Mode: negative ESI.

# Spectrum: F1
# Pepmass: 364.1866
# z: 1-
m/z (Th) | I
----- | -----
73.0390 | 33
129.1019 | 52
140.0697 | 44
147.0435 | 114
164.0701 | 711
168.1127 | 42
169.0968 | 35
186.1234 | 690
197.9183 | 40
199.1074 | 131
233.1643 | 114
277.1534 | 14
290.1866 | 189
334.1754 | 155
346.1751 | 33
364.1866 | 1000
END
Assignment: Tentatively Leu-Ser-Phe, CC(C)CC(N)C(=O)NC(CO)C(=O)NC(Cc1ccccc1)C(=O)O or a related isomer (C18H27N3O5, [M-H]-). Likely class: Polypeptides. Confidence 0.52. RT = 6.9 min CE 30.
Peaks: 73.0390 = C2H5N2O-; 129.1019 = C6H13N2O-; 140.0697 = C7H10NO2-; 147.0435 = C9H7O2-; 164.0701 = C9H10NO2-; 168.1127 = C8H14N3O-; 169.0968 = C8H13N2O2-; 186.1234 = C8H16N3O2-; 199.1074 = C9H15N2O3-; 233.1643 = C14H21N2O-; 334.1754 = C17H24N3O4-; 346.1751 = C18H24N3O4-; 364.1866 = C18H26N3O5- precursor
Chance of each structure for C18H27N3O5 [M-H]-: Leu-Ser-Phe, CC(C)CC(N)C(=O)NC(CO)C(=O)NC(Cc1ccccc1)C(=O)O: 0.19; Ile-Ser-Phe, CCC(C)C(N)C(=O)NC(CO)C(=O)NC(Cc1ccccc1)C(=O)O: 0.10; none of these: 0.71

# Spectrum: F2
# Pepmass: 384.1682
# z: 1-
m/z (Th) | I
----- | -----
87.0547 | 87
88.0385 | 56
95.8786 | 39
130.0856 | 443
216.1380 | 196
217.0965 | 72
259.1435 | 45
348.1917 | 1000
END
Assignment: Tentative composition C18H27ClN3O4-. Another ion of the same compound would help confirm this. Confidence 0.77. RT = 6.5 min CE 30.
Peaks: 87.0547 = C3H7N2O-; 88.0385 = C3H6NO2-; 130.0856 = C6H12NO2-; 216.1380 = C14H18NO-; 348.1917 = C18H26N3O4-

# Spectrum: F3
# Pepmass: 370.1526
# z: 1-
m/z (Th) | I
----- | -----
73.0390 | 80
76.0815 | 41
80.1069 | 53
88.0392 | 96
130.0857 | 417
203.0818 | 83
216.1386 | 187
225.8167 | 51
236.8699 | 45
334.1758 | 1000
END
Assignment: Tentatively Gly-Phe-Leu, CC(C)CC(NC(=O)C(Cc1ccccc1)NC(=O)CN)C(=O)O or a related isomer (C17H25N3O4, [M+Cl]-). Another ion of the same compound would help confirm this. Confidence 0.51. RT = 6.7 min CE 30.
Peaks: 73.0390 = C2H5N2O-; 88.0392 = C3H6NO2-; 130.0857 = C6H12NO2-; 216.1386 = C14H18NO-; 334.1758 = C17H24N3O4-

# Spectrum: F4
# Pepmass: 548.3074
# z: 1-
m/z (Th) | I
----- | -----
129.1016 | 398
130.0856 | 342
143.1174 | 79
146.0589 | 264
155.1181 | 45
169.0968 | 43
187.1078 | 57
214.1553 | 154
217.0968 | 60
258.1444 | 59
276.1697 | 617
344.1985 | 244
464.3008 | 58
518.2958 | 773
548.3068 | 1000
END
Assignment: Tentative composition C27H42N5O7-. Confidence 0.51. RT = 6.5 min CE 30.
Peaks: 129.1016 = C6H13N2O-; 130.0856 = C6H12NO2-; 143.1174 = C7H15N2O-; 146.0589 = C9H8NO-; 155.1181 = C8H15N2O-; 169.0968 = C8H13N2O2-; 187.1078 = C8H15N2O3-; 217.0968 = C12H13N2O2-; 258.1444 = C11H20N3O4-; 276.1697 = C15H22N3O2-; 344.1985 = C24H26NO-; 518.2958 = C26H40N5O6-; 548.3068 = C27H42N5O7- precursor
Chance of each structure for C27H43N5O7 [M-H]-: CCC(C)C(N)C(=O)NC(Cc1ccccc1)C(=O)NC(C)C(=O)NC(CO)C(=O)NC(C(=O)O)C(C)CC (in silico): 0.13; none of these: 0.87

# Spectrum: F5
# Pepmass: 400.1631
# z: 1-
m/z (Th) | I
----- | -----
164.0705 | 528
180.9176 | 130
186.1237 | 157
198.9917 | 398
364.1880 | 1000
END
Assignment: Composition C18H27ClN3O5-; not identified further. Another ion of the same compound would help confirm this. RT = 6.9 min CE 30.

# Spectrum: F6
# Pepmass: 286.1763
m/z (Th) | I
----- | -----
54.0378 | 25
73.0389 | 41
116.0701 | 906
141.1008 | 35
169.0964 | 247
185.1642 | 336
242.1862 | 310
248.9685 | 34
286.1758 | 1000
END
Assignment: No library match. Ranked ion formulas (unconfirmed): C13H24N3O4- (90% of fragment height). If right, neutral C13H25N3O4, [M-H]-. Assuming C13H24N3O4-: main product ions: 242.1862 C12H24N3O2-, 185.1642 C10H21N2O-, 169.0964 C8H13N2O2-, 116.0701 C5H10NO2-, 73.0389 C2H5N2O-. Losses from the precursor: CO2 to 242.1862. RT = 7.2 min CE 30.

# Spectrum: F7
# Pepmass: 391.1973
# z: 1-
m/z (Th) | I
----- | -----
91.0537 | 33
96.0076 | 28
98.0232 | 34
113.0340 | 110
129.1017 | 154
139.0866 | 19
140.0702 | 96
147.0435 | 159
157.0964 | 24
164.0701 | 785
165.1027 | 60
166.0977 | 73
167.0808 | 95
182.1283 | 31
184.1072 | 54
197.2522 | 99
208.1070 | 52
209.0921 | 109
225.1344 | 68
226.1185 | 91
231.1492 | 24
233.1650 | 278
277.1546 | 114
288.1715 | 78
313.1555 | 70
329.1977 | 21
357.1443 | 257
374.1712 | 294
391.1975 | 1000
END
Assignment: C19H27N4O5-; most likely C19H28N4O5 as [M-H]-. No structure assigned. Confidence 0.78. RT = 6.9 min CE 30.
Peaks: 91.0537 = C7H7-; 98.0232 = C4H4NO2-; 113.0340 = C4H5N2O2-; 129.1017 = C6H13N2O-; 140.0702 = C7H10NO2-; 147.0435 = C9H7O2-; 164.0701 = C9H10NO2-; 165.1027 = C9H13N2O-; 166.0977 = C8H12N3O-; 167.0808 = C8H11N2O2-; 184.1072 = C8H14N3O2-; 208.1070 = C10H14N3O2-; 209.0921 = C10H13N2O3-; 233.1650 = C14H21N2O-; 277.1546 = C15H21N2O3-; 391.1975 = C19H27N4O5- precursor
Chance of each structure for C19H28N4O5 [M-H]-: Asn-Leu-Phe, CC(C)CC(NC(=O)C(N)CC(N)=O)C(=O)NC(Cc1ccccc1)C(=O)O: 0.20; Asn-Ile-Phe, CCC(C)C(NC(=O)C(N)CC(N)=O)C(=O)NC(Cc1ccccc1)C(=O)O: 0.09; Gln-Val-Phe, CC(C)C(NC(=O)C(N)CCC(N)=O)C(=O)NC(Cc1ccccc1)C(=O)O: 0.08; Leu-Asn-Phe, CC(C)CC(N)C(=O)NC(CC(N)=O)C(=O)NC(Cc1ccccc1)C(=O)O: 0.04; none of these: 0.59

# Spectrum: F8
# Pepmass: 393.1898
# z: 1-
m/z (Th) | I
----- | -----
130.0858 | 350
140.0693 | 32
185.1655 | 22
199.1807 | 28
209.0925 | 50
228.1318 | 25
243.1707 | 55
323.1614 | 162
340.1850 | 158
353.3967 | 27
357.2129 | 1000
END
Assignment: Tentatively Asn-Leu-Ile, CCC(C)C(NC(=O)C(CC(C)C)NC(=O)C(N)CC(N)=O)C(=O)O or a related isomer (C16H30N4O5, [M+Cl]-). Likely class: Polypeptides. Another ion of the same compound would help confirm this. Confidence 0.50. RT = 7.0 min CE 30.
Peaks: 130.0858 = C6H12NO2-; 243.1707 = C12H23N2O3-; 357.2129 = C16H29N4O5-

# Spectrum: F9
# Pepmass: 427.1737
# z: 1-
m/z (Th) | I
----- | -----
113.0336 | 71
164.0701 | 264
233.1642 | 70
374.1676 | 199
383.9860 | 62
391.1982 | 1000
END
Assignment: Tentative composition C19H28ClN4O5-. Another ion of the same compound would help confirm this. RT = 6.9 min CE 30.

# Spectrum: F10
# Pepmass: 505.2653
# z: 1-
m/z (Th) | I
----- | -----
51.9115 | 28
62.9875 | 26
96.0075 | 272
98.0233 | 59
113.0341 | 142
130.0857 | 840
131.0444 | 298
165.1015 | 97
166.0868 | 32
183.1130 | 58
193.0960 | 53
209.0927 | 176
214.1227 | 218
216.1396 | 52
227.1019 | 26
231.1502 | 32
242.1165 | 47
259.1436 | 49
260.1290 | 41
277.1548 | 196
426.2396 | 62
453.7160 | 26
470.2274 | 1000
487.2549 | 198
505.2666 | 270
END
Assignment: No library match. Ranked ion formulas (unconfirmed): C23H42N2O8P- (97% of fragment height); C22H41N4O7S- (100% of fragment height). If right, neutral C23H43N2O8P, [M-H]-. Assuming C23H42N2O8P-: peaks explained: 487.2549 C23H40N2O7P-, 470.2274 C23H37NO7P-, 426.2396 C22H37NO5P-, 242.1165 C15H16NO2-, 214.1227 C14H16NO-, 209.0927 C8H18O4P-, 193.0960 C10H13N2O2-, 165.1015 C9H13N2O-, 131.0444 C4H7N2O3-, 130.0857 C6H12NO2-, 113.0341 C4H5N2O2-, 98.0233 C4H4NO2-, 96.0075 C4H2NO2-. Losses from the precursor: H2O + NH3 to 470.2274. RT = 7.0 min CE 30.

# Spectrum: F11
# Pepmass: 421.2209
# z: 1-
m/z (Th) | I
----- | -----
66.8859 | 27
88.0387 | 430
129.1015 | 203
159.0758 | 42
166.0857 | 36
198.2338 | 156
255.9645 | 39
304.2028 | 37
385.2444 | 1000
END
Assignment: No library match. No formula scored well. Losses from the precursor: HCl to 385.2444. RT = 7.0 min CE 30.

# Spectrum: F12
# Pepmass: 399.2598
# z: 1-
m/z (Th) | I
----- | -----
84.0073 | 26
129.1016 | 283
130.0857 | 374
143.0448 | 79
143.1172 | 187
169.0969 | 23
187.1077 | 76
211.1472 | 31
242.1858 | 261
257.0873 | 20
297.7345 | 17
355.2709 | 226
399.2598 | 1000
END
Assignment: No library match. Ranked ion formulas (unconfirmed): C19H35N4O5- (84% of fragment height). RT = 6.5 min CE 30.

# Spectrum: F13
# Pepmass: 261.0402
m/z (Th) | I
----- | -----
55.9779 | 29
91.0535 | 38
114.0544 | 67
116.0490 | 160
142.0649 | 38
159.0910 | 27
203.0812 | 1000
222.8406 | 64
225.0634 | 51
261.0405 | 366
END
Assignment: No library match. No formula scored well. RT = 7.0 min CE 30.

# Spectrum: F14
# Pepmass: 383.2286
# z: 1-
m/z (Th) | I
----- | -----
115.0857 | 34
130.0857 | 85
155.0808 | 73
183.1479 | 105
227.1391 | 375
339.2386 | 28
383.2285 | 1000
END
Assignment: C18H31N4O5-; most likely C18H32N4O5 as [M-H]-. No structure assigned. Confidence 0.74. RT = 7.0 min CE 30.
Peaks: 115.0857 = C5H11N2O-; 130.0857 = C6H12NO2-; 155.0808 = C7H11N2O2-; 183.1479 = C10H19N2O-; 227.1391 = C11H19N2O3-; 339.2386 = C17H31N4O3-; 383.2285 = C18H31N4O5- precursor
Chance of each structure for C18H32N4O5 [M-H]-: CCC(C)C(NC(=O)C1CCCN1C(=O)C(NC(=O)CN)C(C)C)C(=O)O (in silico): 0.08; CCC(C)C(NC(=O)C1CCCN1C(=O)CNC(=O)C(N)C(C)C)C(=O)O (in silico): 0.03; none of these: 0.89

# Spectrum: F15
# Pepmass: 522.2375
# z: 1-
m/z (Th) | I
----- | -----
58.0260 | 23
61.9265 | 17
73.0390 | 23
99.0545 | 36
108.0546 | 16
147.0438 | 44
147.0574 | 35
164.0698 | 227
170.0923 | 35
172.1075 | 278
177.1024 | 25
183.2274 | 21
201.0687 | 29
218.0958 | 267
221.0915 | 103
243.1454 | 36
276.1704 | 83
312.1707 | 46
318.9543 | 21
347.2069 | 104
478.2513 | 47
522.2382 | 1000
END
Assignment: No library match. Ranked ion formulas (unconfirmed): C32H32N3O4- (80% of fragment height). RT = 6.9 min CE 30.

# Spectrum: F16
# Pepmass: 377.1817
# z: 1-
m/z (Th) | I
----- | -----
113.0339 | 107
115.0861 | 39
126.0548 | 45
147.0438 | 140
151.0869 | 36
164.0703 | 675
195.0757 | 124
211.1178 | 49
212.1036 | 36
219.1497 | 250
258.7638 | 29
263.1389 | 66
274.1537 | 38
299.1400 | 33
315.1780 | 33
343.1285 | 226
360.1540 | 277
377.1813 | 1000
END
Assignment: Tentative composition C18H25N4O5-. Confidence 0.87. RT = 7.3 min CE 30.
Peaks: 113.0339 = C4H5N2O2-; 115.0861 = C5H11N2O-; 126.0548 = C6H8NO2-; 147.0438 = C9H7O2-; 151.0869 = C8H11N2O-; 164.0703 = C9H10NO2-; 195.0757 = C9H11N2O3-; 211.1178 = C9H15N4O2-; 219.1497 = C13H19N2O-; 263.1389 = C14H19N2O3-; 274.1537 = C15H20N3O2-; 315.1780 = C17H23N4O2-; 360.1540 = C18H22N3O5-; 377.1813 = C18H25N4O5- precursor
Chance of each structure for C18H26N4O5 [M-H]-: Asn-Val-Phe, CC(C)C(NC(=O)C(N)CC(N)=O)C(=O)NC(Cc1ccccc1)C(=O)O: 0.34; Val-Asn-Phe, CC(C)C(N)C(=O)NC(CC(N)=O)C(=O)NC(Cc1ccccc1)C(=O)O: 0.06; none of these: 0.60

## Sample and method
Organism or sample type: Homo sapiens
Instrument: Thermo Q Exactive Plus Orbitrap
Method: HILIC, negative mode
Time: time point 3
Material: jejunum lumen supernatant
This injection: factor: Time point 3
Study: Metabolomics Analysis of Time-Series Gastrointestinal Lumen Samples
